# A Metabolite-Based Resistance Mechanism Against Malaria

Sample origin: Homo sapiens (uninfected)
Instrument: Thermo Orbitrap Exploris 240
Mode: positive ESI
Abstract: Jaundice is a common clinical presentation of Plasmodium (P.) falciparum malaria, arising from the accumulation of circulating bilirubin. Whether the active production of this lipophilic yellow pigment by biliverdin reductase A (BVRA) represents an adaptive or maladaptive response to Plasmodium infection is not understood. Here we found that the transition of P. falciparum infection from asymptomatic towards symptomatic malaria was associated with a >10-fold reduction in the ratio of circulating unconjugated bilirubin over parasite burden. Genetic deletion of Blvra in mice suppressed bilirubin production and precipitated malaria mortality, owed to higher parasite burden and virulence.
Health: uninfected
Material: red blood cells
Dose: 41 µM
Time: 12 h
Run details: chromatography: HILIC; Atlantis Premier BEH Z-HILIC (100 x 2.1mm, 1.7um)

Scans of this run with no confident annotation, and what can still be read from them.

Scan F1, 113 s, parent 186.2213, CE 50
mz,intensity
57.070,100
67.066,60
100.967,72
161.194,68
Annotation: Ion formula C12H28N+; adduct and structure open. Some main peaks are unassigned, so the spectrum may be mixed. The spectrum may be mixed.

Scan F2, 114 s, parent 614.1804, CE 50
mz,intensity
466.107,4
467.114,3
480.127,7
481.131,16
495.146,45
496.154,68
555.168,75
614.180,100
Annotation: Best ion formula, uncertain: C22H32N9O8S2+. This ion alone may not settle the call. (p = 0.66).
Peaks: 466.107 C16H20N9O4S2+; 496.154 C18H26N9O4S2+; 614.180 C22H32N9O8S2+ precursor

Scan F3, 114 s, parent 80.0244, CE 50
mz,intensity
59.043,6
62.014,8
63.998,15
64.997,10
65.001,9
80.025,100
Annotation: Ion formula C2H7OS+; adduct and structure open. The selected precursor is its M+1 isotope peak.

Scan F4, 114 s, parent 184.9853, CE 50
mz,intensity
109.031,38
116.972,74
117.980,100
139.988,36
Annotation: Likely inorganic or metal-containing ion. (p = 0.65)

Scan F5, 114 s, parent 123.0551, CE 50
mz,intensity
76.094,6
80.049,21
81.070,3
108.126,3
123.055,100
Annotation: C6H7N2O+; most likely C6H6N2O as [M+H]+. No structure assigned. (p = 0.88).
Peaks: 80.049 C5H6N+ (HNCO lost); 123.055 C6H7N2O+ precursor
Possible structures for C6H6N2O [M+H]+ (probability): Isonicotinamide, NC(=O)c1ccncc1 (0.37); Nicotinamide, NC(=O)c1cccnc1 (0.18); other (0.45)

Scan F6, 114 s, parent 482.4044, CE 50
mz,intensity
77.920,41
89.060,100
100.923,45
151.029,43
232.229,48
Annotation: Ion formula C25H56NO7+; adduct and structure open. This scan alone may not settle the call.

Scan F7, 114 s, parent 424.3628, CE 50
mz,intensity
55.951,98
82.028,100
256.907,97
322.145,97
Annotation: Best ion formula, uncertain: C22H50NO6+. This scan alone may not settle the call. Some main peaks are unassigned, so the spectrum may be mixed.

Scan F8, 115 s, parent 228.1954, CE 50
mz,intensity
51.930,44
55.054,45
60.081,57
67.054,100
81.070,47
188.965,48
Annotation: C13H26NO2+; most likely C13H25NO2 as [M+H]+. No structure assigned. (p = 0.74).
Peaks: 55.054 C4H7+; 60.081 C3H10N+; 67.054 C5H7+; 81.070 C6H9+
Possible structures for C13H22O2 [M+NH4]+ (probability): 1,5-Dimethyl-1-vinylhex-4-enyl propionate, C=CC(C)(CCC=C(C)C)OC(=O)CC (0.10); other (0.90)

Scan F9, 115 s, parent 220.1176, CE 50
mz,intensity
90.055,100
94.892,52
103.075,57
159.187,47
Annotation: [M+H]+ of C9H17NO5; best candidate, uncertain: pantothenic acid, CC(C)(CO)C(O)C(=O)NCCC(=O)O. (p = 0.51).
Peaks: 90.055 C3H8NO2+; 103.075 C5H11O2+
Possible structures for C9H17NO5 [M+H]+ (probability): pantothenic acid, CC(C)(CO)C(O)C(=O)NCCC(=O)O (0.51); other (0.49)

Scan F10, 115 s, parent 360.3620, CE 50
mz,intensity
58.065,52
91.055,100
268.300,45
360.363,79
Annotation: Tentatively Cetalkonium, CCCCCCCCCCCCCCCC[N+](C)(C)Cc1ccccc1 or a related isomer (C25H46N, [M]+). Likely class: Benzene and substituted derivatives. (p = 0.56).
Peaks: 58.065 C3H8N+; 91.055 C7H7+; 268.300 C18H38N+ (C7H8 lost); 360.363 C25H46N+ precursor
Possible structures for C25H46N [M]+ (probability): Cetalkonium, CCCCCCCCCCCCCCCC[N+](C)(C)Cc1ccccc1 (0.56); other (0.44)

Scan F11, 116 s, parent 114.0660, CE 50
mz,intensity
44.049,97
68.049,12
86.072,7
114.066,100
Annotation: [M+H]+ of C4H7N3O, probably Creatinine, CN1CC(=O)NC1=N. (p = 0.85).
Peaks: 44.049 C2H6N+ (C2H2N2O lost); 86.072 C3H8N3+ (CO lost); 114.066 C4H8N3O+ precursor
Possible structures for C4H7N3O [M+H]+ (probability): Creatinine, CN1CC(=O)NC1=N (0.85); other (0.15)

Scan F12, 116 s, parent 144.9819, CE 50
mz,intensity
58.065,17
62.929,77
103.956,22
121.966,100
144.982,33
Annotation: Likely inorganic or metal-containing ion. (p = 0.65)

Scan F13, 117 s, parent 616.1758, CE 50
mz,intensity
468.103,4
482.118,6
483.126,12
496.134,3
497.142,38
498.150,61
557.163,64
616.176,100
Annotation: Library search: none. Tentative formulas, best first: C24H36NNaO14P+ (100% of fragment height).

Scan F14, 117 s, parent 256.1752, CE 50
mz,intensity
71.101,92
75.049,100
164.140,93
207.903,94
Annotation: Best ion formula, uncertain: C10H26NO6+. This ion alone may not settle the call.

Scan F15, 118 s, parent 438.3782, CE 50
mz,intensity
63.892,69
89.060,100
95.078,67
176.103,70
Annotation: Best ion formula, uncertain: C23H52NO6+. This scan alone may not settle the call.

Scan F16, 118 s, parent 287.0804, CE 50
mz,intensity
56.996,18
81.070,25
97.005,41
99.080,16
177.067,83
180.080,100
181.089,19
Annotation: C9H21O6P2+; most likely C9H20O6P2 as [M+H]+. No structure assigned. (p = 0.70).
Peaks: 81.070 C6H9+; 97.005 CH6O3P+; 99.080 C6H11O+; 177.067 C7H14O3P+
Possible structures for C9H20O6P2 [M+H]+ (probability): CCC1(COP(C)(=O)OC)COP(C)(=O)OC1 (0.38); other (0.62)

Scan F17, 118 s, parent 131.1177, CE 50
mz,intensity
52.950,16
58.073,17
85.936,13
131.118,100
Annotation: Best ion formula, uncertain: C6H15N2O+.

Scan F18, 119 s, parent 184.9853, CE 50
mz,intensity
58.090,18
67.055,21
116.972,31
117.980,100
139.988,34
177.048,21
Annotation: Likely inorganic or metal-containing ion. (p = 0.80)

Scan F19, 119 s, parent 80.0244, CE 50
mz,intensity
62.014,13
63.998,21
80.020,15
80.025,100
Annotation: [M+H]+ of C2H6OS, probably Dimethyl sulfoxide, C[S+](C)[O-]. The selected precursor is its M+1 isotope peak. (p = 0.84)

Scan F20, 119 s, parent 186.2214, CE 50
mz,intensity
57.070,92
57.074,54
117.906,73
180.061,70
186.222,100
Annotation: Ion formula C12H28N+; adduct and structure open. Some main peaks are unassigned, so the spectrum may be mixed.

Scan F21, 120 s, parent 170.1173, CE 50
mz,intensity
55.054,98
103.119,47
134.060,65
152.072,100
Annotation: Ion formula C9H16NO2+; adduct and structure open. Some main peaks are unassigned, so the spectrum may be mixed. The spectrum may be mixed.

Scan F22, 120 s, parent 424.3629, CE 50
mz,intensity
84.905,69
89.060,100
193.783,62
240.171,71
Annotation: Best ion formula, uncertain: C22H50NO6+. This scan alone may not settle the call. Some main peaks are unassigned, so the spectrum may be mixed.

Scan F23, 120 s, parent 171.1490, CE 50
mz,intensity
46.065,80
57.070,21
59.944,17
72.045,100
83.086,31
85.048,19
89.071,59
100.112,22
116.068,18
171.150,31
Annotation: [M+H]+ of C9H18N2O, probably 3-Cyclohexyl-1,1-dimethylurea, CN(C)C(=O)NC1CCCCC1. Likely class: Organic carbonic acids and derivatives. (p = 0.88).
Peaks: 46.065 C2H8N+; 57.070 C4H9+; 72.045 C3H6NO+ (C6H13N lost); 83.086 C6H11+ (C3H8N2O lost); 89.071 C3H9N2O+ (C6H10 lost); 100.112 C6H14N+ (C3H5NO lost); 171.150 C9H19N2O+ precursor
Possible structures for C9H18N2O [M+H]+ (probability): 3-Cyclohexyl-1,1-dimethylurea, CN(C)C(=O)NC1CCCCC1 (0.88); other (0.12)

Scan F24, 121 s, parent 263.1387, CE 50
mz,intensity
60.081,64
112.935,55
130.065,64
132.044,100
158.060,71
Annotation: Best ion formula, uncertain: C14H19N2O3+. This scan alone may not settle the call. (p = 0.84).
Peaks: 60.081 C3H10N+; 130.065 C9H8N+; 132.044 C8H6NO+; 158.060 C10H8NO+

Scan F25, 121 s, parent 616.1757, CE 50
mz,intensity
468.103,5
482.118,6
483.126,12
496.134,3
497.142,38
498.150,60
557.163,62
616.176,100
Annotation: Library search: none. Tentative formulas, best first: C28H30N3O13+ (100% of fragment height).

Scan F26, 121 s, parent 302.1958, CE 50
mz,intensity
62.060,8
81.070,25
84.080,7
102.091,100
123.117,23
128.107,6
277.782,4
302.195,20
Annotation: [M+H]+ of C15H27NO5; best candidate, uncertain: CC1(C)CC(OC(=O)CCC(=O)O)CC(C)(C)N1CCO. (p = 0.64).
Peaks: 62.060 C2H8NO+; 81.070 C6H9+; 84.080 C5H10N+; 102.091 C5H12NO+; 123.117 C9H15+; 128.107 C7H14NO+; 302.195 C15H28NO5+ precursor
Possible structures for C15H27NO5 [M+H]+ (probability): CC1(C)CC(OC(=O)CCC(=O)O)CC(C)(C)N1CCO (0.64); CC1(C)CC(O)CC(C)(C)N1CCOC(=O)CCC(=O)O (0.05); CCON1C(C)(C)CC(OC(=O)CCC(=O)O)CC1(C)C (0.04); CC(O)N1C(C)(C)CC(OC(=O)CCC(=O)O)CC1(C)C (0.03); other (0.24)

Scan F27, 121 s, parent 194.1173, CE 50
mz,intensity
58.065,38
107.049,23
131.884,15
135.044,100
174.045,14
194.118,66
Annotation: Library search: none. Formula: undetermined. Neutral losses: C3H9N to 135.044. Fragments with one fitting formula: 107.049 C7H7O+, 58.065 C3H8N+.

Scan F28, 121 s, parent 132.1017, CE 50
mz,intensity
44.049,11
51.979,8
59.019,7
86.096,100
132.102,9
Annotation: C6H14NO2+; most likely C6H13NO2 as [M+H]+. No structure assigned. Likely class: Carboxylic acids and derivatives. (p = 0.86).
Peaks: 44.049 C2H6N+ (C4H8O2 lost); 86.096 C5H12N+ (CH2O2 lost); 132.102 C6H14NO2+ precursor
Possible structures for C6H13NO2 [M+H]+ (probability): Leucine, CC(C)CC(N)C(=O)O (0.34); other (0.66)

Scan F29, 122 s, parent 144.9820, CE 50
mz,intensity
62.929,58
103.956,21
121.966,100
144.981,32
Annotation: Likely inorganic or metal-containing ion. (p = 0.80)

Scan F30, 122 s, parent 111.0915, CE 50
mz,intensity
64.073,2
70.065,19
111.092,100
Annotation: Ion formula C6H11N2+; adduct and structure open. This scan alone may not settle the call. (p = 0.97).
Peaks: 70.065 C4H8N+ (C2H3N lost); 111.092 C6H11N2+ precursor
